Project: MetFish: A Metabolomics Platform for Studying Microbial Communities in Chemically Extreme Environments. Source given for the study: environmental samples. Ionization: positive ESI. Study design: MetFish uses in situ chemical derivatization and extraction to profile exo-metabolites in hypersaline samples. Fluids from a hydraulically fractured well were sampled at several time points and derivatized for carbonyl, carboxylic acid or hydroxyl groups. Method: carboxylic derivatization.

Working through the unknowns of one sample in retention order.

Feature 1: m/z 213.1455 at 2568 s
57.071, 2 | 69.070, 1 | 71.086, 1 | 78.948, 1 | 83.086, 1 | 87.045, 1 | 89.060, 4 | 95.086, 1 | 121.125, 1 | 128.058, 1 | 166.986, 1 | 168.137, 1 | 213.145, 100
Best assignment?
Low-mass fragments fit 89.060 C4H9O2+, 71.086 C5H11+. Possible markers: 89.060 (polyethylene glycol unit). No confident formula. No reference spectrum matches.

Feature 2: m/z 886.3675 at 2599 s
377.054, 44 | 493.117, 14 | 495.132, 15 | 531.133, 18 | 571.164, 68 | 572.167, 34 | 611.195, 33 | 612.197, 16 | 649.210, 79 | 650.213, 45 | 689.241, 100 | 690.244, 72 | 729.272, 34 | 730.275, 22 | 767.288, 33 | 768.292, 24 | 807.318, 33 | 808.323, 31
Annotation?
Best ion formula, uncertain: C53H59O8P2+. The selected precursor is its M+1 isotope peak.

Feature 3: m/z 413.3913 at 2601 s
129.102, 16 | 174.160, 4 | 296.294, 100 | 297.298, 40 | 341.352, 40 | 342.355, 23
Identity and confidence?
Best ion formula, uncertain: C24H50N3O2+. The selected precursor is its M+1 isotope peak.

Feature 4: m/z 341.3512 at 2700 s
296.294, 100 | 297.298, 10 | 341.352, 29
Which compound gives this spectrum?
Ion formula C21H45N2O+; adduct and structure open.
